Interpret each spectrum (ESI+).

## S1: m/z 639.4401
1. (199.2536 4%)
2. (202.2399 8%)
3. (228.7696 4%)
4. (252.1799 4%)
5. (257.1808 5%)
6. (257.2037 4%)
7. (284.0669 11%)
8. (359.7901 4%)
9. (376.2651 12%) = C26H34NO+
10. (377.2670 6%)
11. (389.8156 5%)
12. (389.8794 4%)
13. (394.2752 100%) = C26H36NO2+
14. (395.2782 24%)
15. (412.2860 33%) = C26H38NO3+
16. (413.2894 10%)
17. (418.7545 4%)
18. (441.2070 4%)
19. (448.3211 4%)
20. (472.7352 4%)
21. (516.5006 4%)
22. (568.2281 4%)
-> Tentative composition C38H59N2O6+. Confidence 0.61. Retention time: 20.1 min.

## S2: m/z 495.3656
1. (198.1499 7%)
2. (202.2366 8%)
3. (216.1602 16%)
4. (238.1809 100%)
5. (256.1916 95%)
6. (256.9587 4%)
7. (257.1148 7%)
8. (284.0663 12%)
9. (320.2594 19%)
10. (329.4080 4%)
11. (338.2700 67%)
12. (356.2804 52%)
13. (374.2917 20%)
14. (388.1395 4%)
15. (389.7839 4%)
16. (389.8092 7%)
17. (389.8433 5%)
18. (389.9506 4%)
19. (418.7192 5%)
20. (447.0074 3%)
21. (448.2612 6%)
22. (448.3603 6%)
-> Tentative formulas, best first: C24H51N2O8+ (42% of fragment height). Retention time: 11.3 min.

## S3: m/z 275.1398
1. (89.8812 8%)
2. (127.0873 31%) = C6H11N2O+
3. (130.0949 6%)
4. (144.0364 7%)
5. (166.1604 6%)
6. (178.2298 7%)
7. (183.9307 6%)
8. (200.8112 6%)
9. (202.2329 13%)
10. (220.8069 6%)
11. (226.8960 6%)
12. (233.0927 20%) = C12H13N2O3+ (loss of C3H6)
13. (247.1449 100%) = C14H19N2O2+ (loss of CO)
14. (248.1458 9%)
15. (252.1836 8%)
16. (257.0004 7%)
17. (257.0644 6%)
18. (257.0743 9%)
19. (257.1277 9%)
20. (257.2090 8%)
21. (257.2256 6%)
22. (261.9230 6%)
-> Ion C15H19N2O3+, likely [M+H]+ of C15H18N2O3; structure open. Confidence 0.87. Retention time: 14.6 min.
Structure candidates for C15H18N2O3 [M+H]+, most likely first: Imazamethabenz, Cc1ccc(C(=O)O)c(C2=NC(=O)C(C)(C(C)C)N2)c1 0.46; Cc1ccc(C2=NC(C)(C(C)C)C(=O)N2)c(C(=O)O)c1 0.13; not listed 0.41

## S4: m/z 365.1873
1. (268.1340 100%) = C17H18NO2+ (loss of C5H7NO)
2. (269.1374 19%)
3. (284.0666 6%)
-> Tentative composition C22H25N2O3+. Confidence 0.68. Retention time: 13.2 min.

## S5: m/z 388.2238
1. (126.8724 6%)
2. (143.8869 7%)
3. (172.1126 62%) = C12H14N+
4. (186.1291 8%) = C13H16N+
5. (199.2327 9%)
6. (202.2345 14%)
7. (229.1344 100%) = C14H17N2O+
8. (230.1379 14%)
9. (243.1499 27%) = C15H19N2O+
10. (243.1707 24%) = C12H23N2O3+
11. (250.0190 6%)
12. (252.1539 9%)
13. (257.0508 9%)
14. (257.0945 10%)
15. (257.1291 12%) = C15H17N2O2+
16. (257.1507 9%) = C12H21N2O4+
17. (284.0672 25%)
18. (291.1707 13%) = C16H23N2O3+ (loss of C5H7NO)
19. (329.3451 8%)
20. (337.8630 6%)
21. (342.2193 11%) = C20H28N3O2+ (loss of CH2O2)
22. (356.9071 6%)
-> Ion C21H30N3O4+, likely [M+H]+ of C21H29N3O4; structure open. Confidence 0.70. Retention time: 10.2 min.

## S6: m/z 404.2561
1. (125.9169 3%)
2. (174.1289 8%) = C12H16N+
3. (188.1442 6%) = C13H18N+
4. (202.2413 7%)
5. (215.1339 3%)
6. (245.1657 10%) = C15H21N2O+
7. (251.1593 3%)
8. (255.8565 4%)
9. (257.1072 4%)
10. (257.1670 3%)
11. (257.1962 5%)
12. (273.1595 5%) = C16H21N2O2+
13. (278.7232 3%)
14. (284.0673 12%)
15. (287.2126 100%) = C18H27N2O+
16. (288.2161 9%)
17. (295.2062 4%)
18. (315.2076 95%) = C19H27N2O2+ (loss of C3H7NO2)
19. (316.2114 11%)
20. (335.2002 4%)
21. (360.3503 3%)
22. (389.8383 9%)
-> Tentative composition C22H34N3O4+. Confidence 0.60. Retention time: 15.3 min.

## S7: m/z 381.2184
1. (106.1304 3%)
2. (132.0815 6%) = C9H10N+
3. (188.1442 55%) = C13H18N+
4. (189.1478 8%)
5. (198.8230 3%)
6. (198.8305 3%)
7. (202.2396 5%)
8. (257.0858 4%)
9. (257.1067 3%)
10. (257.1502 3%)
11. (257.1677 4%)
12. (268.1342 100%) = C17H18NO2+
13. (269.1378 6%)
14. (284.0667 9%)
15. (335.2139 6%) = C22H27N2O+ (loss of CH2O2)
16. (370.3754 3%)
17. (373.4468 5%)
-> Tentative composition C23H29N2O3+. A better scan would help confirm this. Confidence 0.73. Retention time: 16.8 min.

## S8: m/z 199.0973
1. (67.9823 3%)
2. (71.0881 4%)
3. (89.8823 6%)
4. (91.0346 4%)
5. (95.9544 4%)
6. (97.0652 5%) = C6H9O+
7. (101.1009 3%)
8. (102.0156 4%)
9. (103.0079 4%)
10. (109.0857 3%)
11. (111.0810 92%) = C7H11O+ (loss of C3H4O3)
12. (125.0717 16%)
13. (126.8731 5%)
14. (139.0760 100%) = C8H11O2+ (loss of C2H4O2)
15. (152.1075 21%)
16. (153.0918 10%) = C9H13O2+ (loss of CH2O2)
17. (153.1028 35%)
18. (158.0035 24%)
19. (176.0142 13%)
20. (191.0682 4%)
21. (197.1850 4%)
22. (199.0966 7%) = C10H15O4+ (precursor)
-> Tentative composition C10H15O4+. The call may need more than this one scan. Confidence 0.84. Retention time: 9.0 min.

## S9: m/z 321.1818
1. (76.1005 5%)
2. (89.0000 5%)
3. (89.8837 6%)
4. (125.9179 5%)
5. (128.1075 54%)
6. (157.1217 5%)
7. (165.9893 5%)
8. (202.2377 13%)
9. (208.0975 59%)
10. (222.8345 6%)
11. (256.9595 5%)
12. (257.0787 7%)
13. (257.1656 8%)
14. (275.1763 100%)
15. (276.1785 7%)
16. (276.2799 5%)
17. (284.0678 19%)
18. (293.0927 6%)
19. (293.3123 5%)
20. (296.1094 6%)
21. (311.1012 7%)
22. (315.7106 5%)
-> Losses from the precursor: CH2O2 to 275.1763. Tentative formulas, best first: C17H25N2O4+ (40% of fragment height). The first would be C17H24N2O4 as [M+H]+. Under C17H25N2O4+: assigned ions: 275.1763 C16H23N2O2+, 257.1656 C16H21N2O+, 208.0975 C11H14NO3+, 157.1217 C9H17O2+, 128.1075 C7H14NO+. Retention time: 8.7 min.

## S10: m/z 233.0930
1. (130.0657 17%) = C9H8N+
2. (159.0926 5%) = C10H11N2+ (loss of C2H2O3)
3. (169.0766 6%) = C11H9N2+ (loss of CH2O2 + H2O)
4. (187.0874 100%) = C11H11N2O+ (loss of CH2O2)
5. (188.0714 63%) = C11H10NO2+ (loss of CH3NO)
6. (202.2337 4%)
7. (205.0980 20%) = C11H13N2O2+ (loss of CO)
-> Tentatively O=CNC(Cc1c[nH]c2ccccc12)C(=O)O (C12H12N2O3, [M+H]+). Class: Carboxylic acids and derivatives. Confidence 0.55. Retention time: 7.0 min.
Structure candidates for C12H12N2O3 [M+H]+, most likely first: O=CNC(Cc1c[nH]c2ccccc12)C(=O)O 0.55; not listed 0.45

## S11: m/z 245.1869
1. (60.9939 4%)
2. (63.0240 4%)
3. (72.0810 6%) = C4H10N+
4. (86.0968 77%) = C5H12N+
5. (89.8797 7%)
6. (92.1023 4%)
7. (99.8636 4%)
8. (120.0823 4%)
9. (130.0696 5%)
10. (132.1025 16%) = C6H14NO2+
11. (145.8130 4%)
12. (181.0977 9%)
13. (183.1266 5%)
14. (197.1290 13%) = C10H17N2O2+ (loss of C2H8O)
15. (198.1322 100%)
16. (199.1554 4%)
17. (199.1809 32%) = C11H23N2O+ (loss of CH2O2)
18. (202.2292 9%)
19. (203.0823 6%)
20. (207.1958 4%)
21. (220.8410 4%)
22. (235.9873 4%)
-> Ion C12H25N2O3+, likely [M+H]+ of C12H24N2O3; structure open. Class: Carboxylic acids and derivatives. A better scan would help confirm this. Confidence 0.92. Retention time: 5.6 min.
Structure candidates for C12H24N2O3 [M+H]+, most likely first: H-Leu-Ile-OH, CCC(C)C(NC(=O)C(N)CC(C)C)C(=O)O 0.06; Isoleucylisoleucine, CCC(C)C(N)C(=O)NC(C(=O)O)C(C)CC 0.06; Leucylleucine, CC(C)CC(N)C(=O)NC(CC(C)C)C(=O)O 0.05; H-Ile-Leu-OH, CCC(C)C(N)C(=O)NC(CC(C)C)C(=O)O 0.04; not listed 0.79

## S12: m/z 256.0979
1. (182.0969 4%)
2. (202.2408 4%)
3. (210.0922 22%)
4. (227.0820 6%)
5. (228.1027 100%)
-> Losses from the precursor: CO to 228.1027, CH2O2 to 210.0922. Tentative formulas, best first: C15H14NO3+ (46% of fragment height). The first would be C15H13NO3 as [M+H]+. Under C15H14NO3+: fragment formulas: 228.1027 C14H14NO2+, 210.0922 C14H12NO+, 182.0969 C13H12N+. Retention time: 15.3 min.

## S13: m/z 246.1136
1. (81.0338 100%) = C5H5O+
2. (86.0967 48%)
3. (89.8807 6%)
4. (128.1073 13%)
5. (132.1022 12%)
6. (166.0866 8%) = C9H12NO2+ (loss of C5H4O)
7. (178.0864 8%) = C10H12NO2+ (loss of C4H4O)
8. (181.0974 15%)
9. (199.1808 58%)
10. (200.1073 61%) = C13H14NO+ (loss of CH2O2)
11. (202.2318 10%)
12. (203.0828 8%)
-> Tentative composition C14H16NO3+. Confidence 0.87. Retention time: 5.4 min.

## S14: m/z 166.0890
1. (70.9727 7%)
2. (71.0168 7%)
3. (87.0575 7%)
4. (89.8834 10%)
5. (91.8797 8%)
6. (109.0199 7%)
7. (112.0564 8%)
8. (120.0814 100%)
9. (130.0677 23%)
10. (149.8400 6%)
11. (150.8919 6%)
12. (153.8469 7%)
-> Losses from the precursor: 2 H2O to 130.0677. Retention time: 10.8 min.

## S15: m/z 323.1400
1. (89.8826 6%)
2. (108.0469 5%)
3. (131.0497 22%) = C9H7O+
4. (134.1629 4%)
5. (135.9757 4%)
6. (136.1203 5%)
7. (149.9066 4%)
8. (152.0325 4%)
9. (157.0766 16%) = C10H9N2+
10. (158.0608 100%) = C10H8NO+
11. (182.2248 4%)
12. (202.2360 11%)
13. (219.9341 4%)
14. (252.2164 7%)
15. (257.0194 8%)
16. (284.0661 16%)
17. (288.1024 14%) = C19H14NO2+ (loss of H2O + NH3)
18. (315.8358 5%)
-> Ion C19H19N2O3+, likely [M+H]+ of C19H18N2O3; structure open. Confidence 0.87. Retention time: 11.5 min.
Structure candidates for C19H18N2O3 [M+H]+, most likely first: O=C(C=Cc1ccccc1)NCCC1(O)C(=O)Nc2ccccc21 0.11; 2-[(1-methylindole-4-carbonyl)amino]-3-phenylpropanoic acid, Cn1ccc2c(C(=O)NC(Cc3ccccc3)C(=O)O)cccc21 0.04; not listed 0.85

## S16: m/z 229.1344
1. (54.9486 6%)
2. (70.9179 5%)
3. (71.0168 8%)
4. (76.0720 6%)
5. (89.8813 8%)
6. (96.0041 6%)
7. (100.9628 5%)
8. (143.8783 8%)
9. (172.1127 100%) = C12H14N+ (loss of C2H3NO)
10. (199.2293 11%)
11. (202.2322 13%)
12. (222.1335 5%)
-> Tentative composition C14H17N2O+. Confidence 0.81. Retention time: 10.3 min.

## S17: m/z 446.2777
1. (136.0625 100%) = C5H6N5+
2. (137.8379 6%)
3. (166.9054 6%)
4. (185.9962 6%)
5. (202.2359 9%)
6. (208.7700 7%)
7. (228.7436 5%)
8. (228.7500 5%)
9. (233.2701 6%)
10. (250.0219 6%)
11. (257.1084 7%)
12. (257.2379 7%)
13. (275.2018 16%) = C18H27O2+
14. (284.0659 23%)
15. (325.2498 28%) = C18H33N2O3+
16. (343.2856 6%) = C21H35N4+
17. (389.8097 12%)
18. (389.8230 11%)
19. (407.2925 5%)
20. (421.7750 6%)
21. (427.7015 6%)
22. (439.2567 5%)
-> Tentative composition C23H36N5O4+. Confidence 0.63. Retention time: 12.3 min.

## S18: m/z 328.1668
1. (98.9847 5%)
2. (174.9928 6%)
3. (202.2338 4%)
4. (206.0340 5%)
5. (224.0446 4%)
6. (251.0008 10%)
7. (281.1028 15%)
8. (284.0667 6%)
9. (300.1715 100%) = C17H22N3O2+ (loss of CO)
-> Tentative composition C18H22N3O3+. Confidence 0.51. Retention time: 12.0 min.

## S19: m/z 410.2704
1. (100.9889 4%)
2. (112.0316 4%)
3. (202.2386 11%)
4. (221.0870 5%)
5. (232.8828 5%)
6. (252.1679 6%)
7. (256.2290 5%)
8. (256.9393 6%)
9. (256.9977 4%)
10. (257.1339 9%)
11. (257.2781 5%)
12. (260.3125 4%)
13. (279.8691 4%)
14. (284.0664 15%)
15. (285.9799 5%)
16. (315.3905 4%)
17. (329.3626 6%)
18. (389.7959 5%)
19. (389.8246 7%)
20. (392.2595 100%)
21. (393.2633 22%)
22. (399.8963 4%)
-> Losses from the precursor: H2O to 392.2595. Tentative formulas, best first: C26H36NO3+ (21% of fragment height). Retention time: 20.4 min.

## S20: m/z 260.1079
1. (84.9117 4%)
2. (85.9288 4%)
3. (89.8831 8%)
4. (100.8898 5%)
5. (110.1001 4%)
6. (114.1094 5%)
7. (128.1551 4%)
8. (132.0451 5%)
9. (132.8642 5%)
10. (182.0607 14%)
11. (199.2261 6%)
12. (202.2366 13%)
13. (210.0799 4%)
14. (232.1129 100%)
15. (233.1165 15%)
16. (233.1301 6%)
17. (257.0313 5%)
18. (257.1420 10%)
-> Losses from the precursor: CO to 232.1129, C6H6 to 182.0607. Tentative formulas, best first: C18H14NO+ (30% of fragment height). Retention time: 15.0 min.

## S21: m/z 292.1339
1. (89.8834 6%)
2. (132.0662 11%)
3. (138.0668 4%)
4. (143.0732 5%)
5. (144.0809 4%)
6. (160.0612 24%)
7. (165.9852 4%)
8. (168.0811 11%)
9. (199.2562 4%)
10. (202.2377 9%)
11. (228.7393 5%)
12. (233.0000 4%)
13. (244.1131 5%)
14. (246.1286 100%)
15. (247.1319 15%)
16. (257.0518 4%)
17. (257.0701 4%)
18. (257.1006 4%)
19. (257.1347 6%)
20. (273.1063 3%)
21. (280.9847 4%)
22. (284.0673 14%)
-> Losses from the precursor: CH2O2 to 246.1286. Tentative formulas, best first: C19H18NO2+ (33% of fragment height); C11H22N3O4S+ (46% of fragment height). The first would be C19H17NO2 as [M+H]+. Under C19H18NO2+: assigned ions: 246.1286 C18H16N+, 244.1131 C18H14N+, 168.0811 C12H10N+, 144.0809 C10H10N+. Retention time: 19.7 min.

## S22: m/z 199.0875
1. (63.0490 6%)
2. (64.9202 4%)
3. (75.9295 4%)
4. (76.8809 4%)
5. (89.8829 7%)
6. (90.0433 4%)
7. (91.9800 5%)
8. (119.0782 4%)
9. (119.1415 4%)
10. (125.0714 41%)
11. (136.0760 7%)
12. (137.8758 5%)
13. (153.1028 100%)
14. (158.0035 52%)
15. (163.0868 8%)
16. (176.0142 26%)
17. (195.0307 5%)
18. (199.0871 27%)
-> No confident match or formula. Retention time: 5.8 min.

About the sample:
Organism or sample type: Pseudonocardia
Strain: KRD181
Project: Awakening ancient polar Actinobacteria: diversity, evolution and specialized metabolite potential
